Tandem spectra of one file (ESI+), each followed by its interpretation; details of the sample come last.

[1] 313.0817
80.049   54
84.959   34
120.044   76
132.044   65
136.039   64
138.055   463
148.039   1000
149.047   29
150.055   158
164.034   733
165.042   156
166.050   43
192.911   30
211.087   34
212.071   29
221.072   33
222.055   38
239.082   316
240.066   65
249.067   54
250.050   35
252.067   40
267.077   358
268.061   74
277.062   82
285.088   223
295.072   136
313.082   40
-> Likely formula C16H12N2O5 ([M+H]+, ion C16H13N2O5+). (p = 0.84). It comes off at 302 s.
Peak assignments: 80.049 C5H6N+ | 120.044 C7H6NO+ | 132.044 C8H6NO+ | 136.039 C7H6NO2+ | 138.055 C7H8NO2+ | 148.039 C8H6NO2+ | 150.055 C8H8NO2+ | 164.034 C8H6NO3+ | 165.042 C8H7NO3+• | 166.050 C8H8NO3+ | 268.061 C15H10NO4+ loss of CH3NO | 313.082 C16H13N2O5+ (precursor)

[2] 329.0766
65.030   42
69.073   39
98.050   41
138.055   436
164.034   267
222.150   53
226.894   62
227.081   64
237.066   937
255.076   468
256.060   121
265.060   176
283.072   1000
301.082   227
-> Likely formula C16H12N2O6 ([M+H]+, ion C16H13N2O6+). (p = 0.77). It comes off at 302 s.
Structure candidates for C16H12N2O6 [M+H]+, most likely first: O=CNc1ccc(O)c2c1C(=O)c1c(O)ccc(NC=O)c1C2O (in silico), p=0.12 | something else, p=0.88
Peak assignments: 138.055 C7H8NO2+ | 164.034 C8H6NO3+ | 227.081 C13H11N2O2+ | 237.066 C14H9N2O2+ loss of C2H4O4 | 255.076 C14H11N2O3+ loss of C2H2O3 | 256.060 C14H10NO4+ loss of C2H3NO2 | 265.060 C15H9N2O3+ loss of CH2O2 + H2O | 283.072 C15H11N2O4+ loss of CH2O2 | 301.082 C15H13N2O5+ loss of CO

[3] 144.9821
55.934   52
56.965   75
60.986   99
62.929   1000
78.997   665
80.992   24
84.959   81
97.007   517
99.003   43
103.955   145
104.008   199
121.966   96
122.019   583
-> Reads as inorganic or metal-containing ion. (p = 0.80). It comes off at 304 s.

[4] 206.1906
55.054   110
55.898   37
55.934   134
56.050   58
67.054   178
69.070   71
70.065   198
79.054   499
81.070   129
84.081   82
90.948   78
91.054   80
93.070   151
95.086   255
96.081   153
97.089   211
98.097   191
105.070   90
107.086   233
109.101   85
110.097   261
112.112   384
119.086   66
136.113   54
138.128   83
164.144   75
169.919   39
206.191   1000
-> Precursor loses C3H6 to 164.144, C5H8 to 138.128. By mass alone: 112.112 C7H14N+, 109.101 C8H13+, 107.086 C8H11+, 105.070 C8H9+, 98.097 C6H12N+, 96.081 C6H10N+, 95.086 C7H11+, 93.070 C7H9+, 91.054 C7H7+, 84.081 C5H10N+, 81.070 C6H9+, 79.054 C6H7+, 70.065 C4H8N+, 69.070 C5H9+, 67.054 C5H7+, 56.050 C3H6N+, 55.054 C4H7+. No formula scored well. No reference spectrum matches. It comes off at 304 s.

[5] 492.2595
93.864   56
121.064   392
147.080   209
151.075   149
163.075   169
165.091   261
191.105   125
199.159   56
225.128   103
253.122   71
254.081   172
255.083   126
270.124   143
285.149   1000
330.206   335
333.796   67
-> Likely formula C26H37NO8 ([M+H]+, ion C26H38NO8+). (p = 0.88). It comes off at 304 s.
Structure candidates for C26H37NO8 [M+H]+, most likely first: COc1cc(CCc2ccc(OC3OC(CO)C(O)C(O)C3O)cc2)c(CCN(C)C)cc1OC (in silico), p=0.17 | COc1ccc(CCN(C)C)c(CCc2ccc(OC3OC(CO)C(O)C(O)C3O)cc2)c1OC (in silico), p=0.04 | something else, p=0.79
Peak assignments: 121.064 C8H9O+ | 147.080 C10H11O+ | 151.075 C9H11O2+ | 163.075 C10H11O2+ | 165.091 C10H13O2+ | 191.105 C12H15O2+ | 253.122 C17H17O2+ | 254.081 C15H12NO3+ | 270.124 C17H18O3+• | 285.149 C18H21O3+ | 330.206 C20H28NO3+

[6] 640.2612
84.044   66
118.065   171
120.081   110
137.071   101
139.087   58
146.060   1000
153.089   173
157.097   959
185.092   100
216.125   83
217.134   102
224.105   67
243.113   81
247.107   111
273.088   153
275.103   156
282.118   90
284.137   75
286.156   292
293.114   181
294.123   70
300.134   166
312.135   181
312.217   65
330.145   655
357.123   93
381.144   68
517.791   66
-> Composition C30H42NO14+; not identified further. A better scan would help confirm this. (p = 0.94). It comes off at 308 s.
Peak assignments: 282.118 C10H20NO8+ | 286.156 C18H22O3+• | 300.134 C18H20O4+• | 312.135 C19H20O4+• | 330.145 C19H22O5+•

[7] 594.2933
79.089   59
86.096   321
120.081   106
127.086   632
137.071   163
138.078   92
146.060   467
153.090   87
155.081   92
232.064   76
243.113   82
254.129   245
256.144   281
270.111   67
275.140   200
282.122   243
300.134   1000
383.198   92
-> By mass alone: 155.081 C7H11N2O2+, 137.071 C7H9N2O+, 127.086 C6H11N2O+, 120.081 C8H10N+, 86.096 C5H12N+. No formula scored well. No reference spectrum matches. It comes off at 310 s.

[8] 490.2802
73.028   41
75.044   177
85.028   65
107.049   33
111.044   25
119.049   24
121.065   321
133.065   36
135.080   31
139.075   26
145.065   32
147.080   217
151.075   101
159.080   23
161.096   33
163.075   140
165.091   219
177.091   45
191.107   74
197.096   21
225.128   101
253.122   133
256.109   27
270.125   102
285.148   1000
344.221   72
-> Tentative composition C27H40NO7+. (p = 0.51). It comes off at 312 s.
Peak assignments: 73.028 C3H5O2+ | 75.044 C3H7O2+ | 85.028 C4H5O2+ | 121.065 C8H9O+ | 147.080 C10H11O+ | 151.075 C9H11O2+ | 163.075 C10H11O2+ | 165.091 C10H13O2+ | 177.091 C11H13O2+ | 191.107 C12H15O2+ | 225.128 C16H17O+ | 253.122 C17H17O2+ | 270.125 C17H18O3+• | 285.148 C18H21O3+ | 344.221 C21H30NO3+

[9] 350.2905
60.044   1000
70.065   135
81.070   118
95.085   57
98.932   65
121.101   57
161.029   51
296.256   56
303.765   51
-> Tentative composition C18H40NO5+. (p = 0.71). It comes off at 316 s.
Peak assignments: 60.044 C2H6NO+ | 70.065 C4H8N+ | 81.070 C6H9+ | 95.085 C7H11+ | 121.101 C9H13+

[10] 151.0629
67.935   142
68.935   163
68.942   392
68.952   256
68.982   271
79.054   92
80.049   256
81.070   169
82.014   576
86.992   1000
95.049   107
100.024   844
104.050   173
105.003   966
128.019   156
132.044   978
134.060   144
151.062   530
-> By mass alone: 104.050 C7H6N+, 95.049 C6H7O+, 81.070 C6H9+, 80.049 C5H6N+, 79.054 C6H7+. No formula scored well. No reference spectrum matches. It comes off at 317 s.

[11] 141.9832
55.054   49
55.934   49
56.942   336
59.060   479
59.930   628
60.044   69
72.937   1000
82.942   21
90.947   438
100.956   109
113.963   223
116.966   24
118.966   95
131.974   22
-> Reads as inorganic or metal-containing ion. (p = 0.80). It comes off at 318 s.

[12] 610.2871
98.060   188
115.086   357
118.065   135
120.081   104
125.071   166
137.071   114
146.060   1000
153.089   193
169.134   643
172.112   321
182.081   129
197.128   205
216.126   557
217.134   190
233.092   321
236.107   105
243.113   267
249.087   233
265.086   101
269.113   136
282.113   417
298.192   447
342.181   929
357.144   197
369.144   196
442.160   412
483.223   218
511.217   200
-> Likely formula C31H39N5O8 ([M+H]+, ion C31H40N5O8+). (p = 0.79). It comes off at 323 s.
Structure candidates for C31H39N5O8 [M+H]+, most likely first: CC(C)C(N)C(=O)N1CCCC1C(=O)NC1C(=O)NC(CO)C(=O)NC(C(=O)O)Cc2ccc(cc2)OC1c1ccccc1 (in silico), p=0.11 | something else, p=0.89
Peak assignments: 98.060 C5H8NO+ | 115.086 C5H11N2O+ | 118.065 C8H8N+ | 120.081 C8H10N+ | 125.071 C6H9N2O+ | 137.071 C7H9N2O+ | 146.060 C9H8NO+ | 153.089 C7H11N3O+• | 169.134 C9H17N2O+ | 172.112 C12H14N+ | 182.081 C9H12NO3+ | 197.128 C10H17N2O2+ | 216.126 C13H16N2O+• | 217.134 C13H17N2O+ | 233.092 C12H13N2O3+ | 236.107 C16H14NO+ | 243.113 C14H15N2O2+ | 249.087 C12H13N2O4+ | 265.086 C17H13O3+ | 269.113 C12H17N2O5+ | 282.113 C17H16NO3+ | 298.192 C18H24N3O+ | 342.181 C19H24N3O3+ | 357.144 C19H21N2O5+ | 369.144 C20H21N2O5+ | 442.160 C22H24N3O7+ | 483.223 C25H31N4O6+ | 511.217 C26H31N4O7+ loss of C5H9NO

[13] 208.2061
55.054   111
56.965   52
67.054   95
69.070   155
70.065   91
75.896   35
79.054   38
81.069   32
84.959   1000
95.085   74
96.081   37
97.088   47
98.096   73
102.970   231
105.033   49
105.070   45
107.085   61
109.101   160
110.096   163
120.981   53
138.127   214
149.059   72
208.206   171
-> Tentative composition C14H26N+. Much of the strong signal is not assigned to this ion. It comes off at 323 s.

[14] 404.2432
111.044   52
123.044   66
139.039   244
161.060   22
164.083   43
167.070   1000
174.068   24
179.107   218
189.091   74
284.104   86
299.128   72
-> Ranked ion formulas (unconfirmed): C23H34NO5+ (score 0.87, explains 83%). Assuming C23H34NO5+: assigned ions: 189.091 C12H13O2+, 179.107 C11H15O2+, 167.070 C9H11O3+, 139.039 C7H7O3+, 123.044 C7H7O2+, 111.044 C6H7O2+. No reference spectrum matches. It comes off at 324 s.

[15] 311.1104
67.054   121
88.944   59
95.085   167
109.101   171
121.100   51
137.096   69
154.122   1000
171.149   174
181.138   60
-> Composition C13H20NaO7+; not identified further. This ion alone may not settle the call. Much of the strong signal is not assigned to this ion. It comes off at 324 s.

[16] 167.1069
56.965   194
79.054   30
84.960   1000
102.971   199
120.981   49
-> Tentative composition C10H15O2+. This ion alone may not settle the call. Much of the strong signal is not assigned to this ion. It comes off at 325 s.

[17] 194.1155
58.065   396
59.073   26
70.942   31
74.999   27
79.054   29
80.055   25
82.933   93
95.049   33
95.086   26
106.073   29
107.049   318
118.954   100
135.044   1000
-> Likely formula C11H15NO2 ([M+H]+, ion C11H16NO2+). (p = 0.85). It comes off at 326 s.
Structure candidates for C11H15NO2 [M+H]+, most likely first: Butyl 4-aminobenzoate, CCCCOC(=O)c1ccc(N)cc1, p=0.28 | pentyl pyridine-4-carboxylate, CCCCCOC(=O)c1ccncc1, p=0.05 | something else, p=0.67
Peak assignments: 58.065 C3H8N+ | 107.049 C7H7O+ loss of C4H9NO | 135.044 C8H7O2+ loss of C3H9N

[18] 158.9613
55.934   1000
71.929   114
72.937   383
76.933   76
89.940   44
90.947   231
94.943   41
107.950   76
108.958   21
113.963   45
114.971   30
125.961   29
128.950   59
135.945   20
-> Reads as inorganic or metal-containing ion. (p = 0.80). It comes off at 328 s.

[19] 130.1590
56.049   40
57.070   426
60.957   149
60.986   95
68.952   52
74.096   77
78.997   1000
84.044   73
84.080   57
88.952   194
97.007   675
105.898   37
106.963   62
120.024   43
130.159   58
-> Tentative composition C8H20N+. Much of the strong signal is not assigned to this ion. It comes off at 329 s.

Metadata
Organism or sample type: Piper fimbriulatum
Method: Orbitrap ID-X, LC-MS/MS
Title: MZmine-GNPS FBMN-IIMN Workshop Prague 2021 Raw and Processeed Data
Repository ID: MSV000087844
